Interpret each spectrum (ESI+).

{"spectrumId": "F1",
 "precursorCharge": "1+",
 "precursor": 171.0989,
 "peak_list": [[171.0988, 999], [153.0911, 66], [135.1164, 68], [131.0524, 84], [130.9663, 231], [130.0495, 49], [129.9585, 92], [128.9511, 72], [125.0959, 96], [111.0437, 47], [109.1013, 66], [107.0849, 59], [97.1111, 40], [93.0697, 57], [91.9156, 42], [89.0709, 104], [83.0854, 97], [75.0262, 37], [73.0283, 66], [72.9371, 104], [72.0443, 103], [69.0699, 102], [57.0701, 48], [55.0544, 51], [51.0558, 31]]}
The ion is C7H16NaO3+. This ion alone may not settle the call. RT = 644 s

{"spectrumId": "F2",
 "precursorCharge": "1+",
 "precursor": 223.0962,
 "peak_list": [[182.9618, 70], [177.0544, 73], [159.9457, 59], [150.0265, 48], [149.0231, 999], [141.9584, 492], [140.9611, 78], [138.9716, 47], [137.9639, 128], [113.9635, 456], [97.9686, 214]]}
Tentatively Diethyl phthalate, CCOC(=O)c1ccccc1C(=O)OCC (C12H14O4, [M+H]+). Much of the strong signal is not assigned to this ion. RT = 644 s

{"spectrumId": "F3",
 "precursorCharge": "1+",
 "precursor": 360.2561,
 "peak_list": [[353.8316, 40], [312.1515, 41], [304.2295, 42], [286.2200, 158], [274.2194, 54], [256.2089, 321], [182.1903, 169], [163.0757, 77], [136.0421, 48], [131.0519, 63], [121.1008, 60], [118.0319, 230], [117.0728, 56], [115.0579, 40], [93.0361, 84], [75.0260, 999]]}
Candidate ion formulas, none certain: C19H38NO3S+ (90% of fragment height). If right, neutral C19H37NO3S, [M+H]+. If C19H38NO3S+: fragment formulas: 304.2295 C16H34NO2S+, 286.2200 C16H32NOS+, 274.2194 C15H32NOS+, 256.2089 C15H30NS+, 182.1903 C12H24N+, 163.0757 C10H11O2+, 136.0421 C4H10NO2S+, 131.0519 C6H11OS+, 121.1008 C9H13+, 118.0319 C4H8NOS+, 117.0728 C6H13S+, 115.0579 C6H11S+, 93.0361 C3H9OS+, 75.0260 C3H7S+. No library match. RT = 645 s

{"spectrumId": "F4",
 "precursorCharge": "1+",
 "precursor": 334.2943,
 "peak_list": [[281.2467, 159, "C18H33O2+ (loss of 2 H2O + NH3)"], [263.2365, 305, "C18H31O+ (loss of H9NO3)"], [253.2521, 156, "C17H33O+ (loss of CH7NO3)"], [245.2260, 596, "C18H29+ (loss of H11NO4)"], [189.1637, 144], [179.1428, 144, "C12H19O+ (loss of C6H21NO3)"], [175.1478, 217, "C13H19+ (loss of C5H21NO4)"], [165.1271, 124, "C11H17O+ (loss of C7H23NO3)"], [163.1477, 184, "C12H19+ (loss of C6H21NO4)"], [161.1322, 349, "C12H17+ (loss of C6H23NO4)"], [151.1116, 138, "C10H15O+ (loss of C8H25NO3)"], [149.1323, 205, "C11H17+ (loss of C7H23NO4)"], [147.1166, 300, "C11H15+ (loss of C7H25NO4)"], [137.1323, 174, "C10H17+ (loss of C8H23NO4)"], [137.0957, 102, "C9H13O+ (loss of C9H27NO3)"], [135.1165, 197, "C10H15+ (loss of C8H25NO4)"], [133.1010, 373, "C10H13+"], [123.1165, 302, "C9H15+"], [121.1010, 254, "C9H13+"], [119.0854, 203, "C9H11+"], [111.1166, 235, "C8H15+"], [109.1010, 483, "C8H13+"], [107.0853, 201, "C8H11+"], [105.0697, 132, "C8H9+"], [97.1010, 611, "C7H13+"], [95.0853, 884, "C7H11+"], [93.0698, 174, "C7H9+"], [91.0539, 128, "C7H7+"], [83.0854, 590, "C6H11+"], [81.0697, 999, "C6H9+"], [79.0541, 135, "C6H7+"], [71.0854, 340, "C5H11+"], [69.0698, 630, "C5H9+"], [67.0542, 378, "C5H7+"], [57.0701, 264, "C4H9+"], [55.0545, 119, "C4H7+"]]}
[M+NH4]+ of C18H36O4; probably 9,10-Dihydroxystearic acid, CCCCCCCCC(O)C(O)CCCCCCCC(=O)O or a near isomer. Likely class: Fatty Acyls. Estimated probability 0.89. RT = 646 s.
Ranked candidates for C18H36O4 [M+NH4]+: 9,10-Dihydroxystearic acid, CCCCCCCCC(O)C(O)CCCCCCCC(=O)O 48% | 9,18-dihydroxyoctadecanoic acid, O=C(O)CCCCCCCC(O)CCCCCCCCCO 5% | 10,11-dihydroxy stearic acid, CCCCCCCC(O)C(O)CCCCCCCCC(=O)O 4% | 10,18-dihydroxyoctadecanoic acid, O=C(O)CCCCCCCCC(O)CCCCCCCCO 4% | 8,10-dihydroxyoctadecanoic acid, CCCCCCCCC(O)CC(O)CCCCCCC(=O)O 3% | not listed 36%

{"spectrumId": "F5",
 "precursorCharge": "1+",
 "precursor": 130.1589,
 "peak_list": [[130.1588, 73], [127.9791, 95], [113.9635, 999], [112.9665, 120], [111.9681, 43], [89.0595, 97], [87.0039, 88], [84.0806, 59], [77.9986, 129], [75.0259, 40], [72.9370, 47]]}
Ion formula probably C8H20N+. Possibly formed in the source. Much of the strong signal is not assigned to this ion. RT = 646 s

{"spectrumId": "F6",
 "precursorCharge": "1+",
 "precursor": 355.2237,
 "peak_list": [[249.2089, 90], [249.1849, 889, "C16H25O2+ (loss of H11O4P)"], [223.9240, 70], [212.2715, 63], [177.0916, 343, "C11H13O2+ (loss of C5H23O4P)"], [176.1196, 389, "C12H16O+•"], [168.0789, 63], [161.0960, 999, "C11H13O+ (loss of C5H23O5P)"], [118.0779, 95], [109.1016, 75, "C8H13+"], [103.0754, 68, "C5H11O2+"], [93.0695, 93, "C7H9+"]]}
C16H36O6P+; most likely C16H35O6P as [M+H]+. No structure assigned. A better scan would help confirm this. Estimated probability 0.80. RT = 647 s.
Ranked candidates for C16H35O6P [M+H]+: CCCCOCCOP(=O)(OCCCC)OCCOCCCC (in silico) 12% | not listed 88%

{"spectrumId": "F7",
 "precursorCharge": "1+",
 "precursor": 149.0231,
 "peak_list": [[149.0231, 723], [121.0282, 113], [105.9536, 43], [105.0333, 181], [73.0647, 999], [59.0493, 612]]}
The ion is C8H5O3+. Possibly formed in the source. Much of the strong signal is not assigned to this ion. RT = 647 s

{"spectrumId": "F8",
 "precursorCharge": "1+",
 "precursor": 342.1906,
 "peak_list": [[304.1124, 52], [301.1409, 242], [256.2116, 50], [237.1117, 83, "C13H17O4+ (loss of C4H11NO2)"], [221.1532, 274, "C14H21O2+ (loss of C3H7NO4)"], [209.1169, 109, "C12H17O3+ (loss of C5H11NO3)"], [183.8309, 46], [183.1014, 77, "C10H15O3+ (loss of C7H13NO3)"], [165.0908, 969, "C10H13O2+ (loss of C7H15NO4)"], [163.0753, 105, "C10H11O2+ (loss of C7H17NO4)"], [149.0961, 225, "C10H13O+ (loss of C7H15NO5)"], [137.0593, 64, "C8H9O2+"], [123.0804, 95, "C8H11O+"], [117.0727, 110], [109.1010, 83, "C8H13+"], [105.0334, 76, "C7H5O+"], [75.0260, 999], [57.0700, 95, "C4H9+"]]}
Ion formula probably C17H28NO6+. The call may need more than this one scan. Estimated probability 0.63. RT = 648 s

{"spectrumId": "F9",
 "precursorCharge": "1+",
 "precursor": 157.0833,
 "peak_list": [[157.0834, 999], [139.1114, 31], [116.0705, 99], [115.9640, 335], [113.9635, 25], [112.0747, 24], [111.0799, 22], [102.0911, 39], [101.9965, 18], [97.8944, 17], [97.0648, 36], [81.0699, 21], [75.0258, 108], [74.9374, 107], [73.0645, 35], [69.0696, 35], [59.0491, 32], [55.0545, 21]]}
Ion formula probably C6H14NaO3+. The call may need more than this one scan. RT = 648 s

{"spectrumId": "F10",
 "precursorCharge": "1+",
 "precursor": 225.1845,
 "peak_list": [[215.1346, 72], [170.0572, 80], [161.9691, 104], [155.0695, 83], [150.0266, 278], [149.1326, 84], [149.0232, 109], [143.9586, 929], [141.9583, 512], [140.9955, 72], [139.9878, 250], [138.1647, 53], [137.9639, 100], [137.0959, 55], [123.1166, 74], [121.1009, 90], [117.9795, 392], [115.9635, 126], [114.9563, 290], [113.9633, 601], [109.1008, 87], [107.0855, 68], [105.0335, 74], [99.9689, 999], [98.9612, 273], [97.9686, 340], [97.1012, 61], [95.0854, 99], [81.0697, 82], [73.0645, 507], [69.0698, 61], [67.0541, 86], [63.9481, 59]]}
Ion formula probably C14H25O2+. This ion alone may not settle the call. Much of the strong signal is not assigned to this ion. RT = 648 s

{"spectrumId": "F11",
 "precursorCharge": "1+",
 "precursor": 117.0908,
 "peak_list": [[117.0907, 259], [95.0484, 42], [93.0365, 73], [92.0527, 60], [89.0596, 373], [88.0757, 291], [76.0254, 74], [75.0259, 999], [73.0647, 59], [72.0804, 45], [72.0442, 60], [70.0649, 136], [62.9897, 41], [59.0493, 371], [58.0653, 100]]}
Neutral losses: C2H4 to 89.0596. Small ions: 89.0596 C4H9O2+, 88.0757 C4H10NO+, 73.0647 C4H9O+, 72.0442 C3H6NO+, 70.0649 C4H8N+, 59.0493 C3H7O+, 58.0653 C3H8N+. Commonly read as 89.0596 (polyethylene glycol unit), though other structures fit. No formula scored well. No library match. RT = 649 s

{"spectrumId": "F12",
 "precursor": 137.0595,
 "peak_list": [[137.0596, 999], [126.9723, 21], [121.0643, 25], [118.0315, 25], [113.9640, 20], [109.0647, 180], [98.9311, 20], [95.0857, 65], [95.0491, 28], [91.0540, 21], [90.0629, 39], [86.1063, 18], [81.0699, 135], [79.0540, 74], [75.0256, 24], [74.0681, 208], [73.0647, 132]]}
The ion is C8H9O2+. RT = 649 s

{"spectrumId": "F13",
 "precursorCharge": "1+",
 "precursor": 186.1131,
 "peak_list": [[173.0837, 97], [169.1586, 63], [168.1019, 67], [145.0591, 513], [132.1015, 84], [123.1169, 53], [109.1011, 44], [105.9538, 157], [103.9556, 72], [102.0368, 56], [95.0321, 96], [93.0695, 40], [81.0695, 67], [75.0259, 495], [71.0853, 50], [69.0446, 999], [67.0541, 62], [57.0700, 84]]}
Small ions: 132.1015 C6H14NO2+, 123.1169 C9H15+, 81.0695 C6H9+, 67.0541 C5H7+, 57.0700 C4H9+. No formula scored well. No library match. RT = 649 s

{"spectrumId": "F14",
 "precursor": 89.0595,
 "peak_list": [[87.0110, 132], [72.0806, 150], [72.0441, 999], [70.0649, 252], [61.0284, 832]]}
Neutral losses: C2H4 to 61.0284. Small ions: 61.0284 C2H5O2+. No formula scored well. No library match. RT = 651 s

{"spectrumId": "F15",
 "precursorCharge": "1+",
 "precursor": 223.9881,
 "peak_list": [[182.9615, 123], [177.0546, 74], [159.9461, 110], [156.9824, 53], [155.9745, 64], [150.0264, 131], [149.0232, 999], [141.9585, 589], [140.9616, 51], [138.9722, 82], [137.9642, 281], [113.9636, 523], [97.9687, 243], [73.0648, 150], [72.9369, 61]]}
Likely inorganic or metal-containing ion. Estimated probability 0.80. RT = 653 s

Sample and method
Organisms in the study include: Aspergillaceae sp., Meruliaceae sp.
Instrument: Q Exactive Plus
Study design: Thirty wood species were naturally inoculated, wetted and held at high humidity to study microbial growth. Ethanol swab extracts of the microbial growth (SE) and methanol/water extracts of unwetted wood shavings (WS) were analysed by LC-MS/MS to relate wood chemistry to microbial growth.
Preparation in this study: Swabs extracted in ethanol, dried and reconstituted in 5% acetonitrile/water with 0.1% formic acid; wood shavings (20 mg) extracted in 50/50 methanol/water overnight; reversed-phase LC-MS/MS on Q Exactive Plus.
Extract: 50/50 methanol/water
Material: unwetted wood shavings
Data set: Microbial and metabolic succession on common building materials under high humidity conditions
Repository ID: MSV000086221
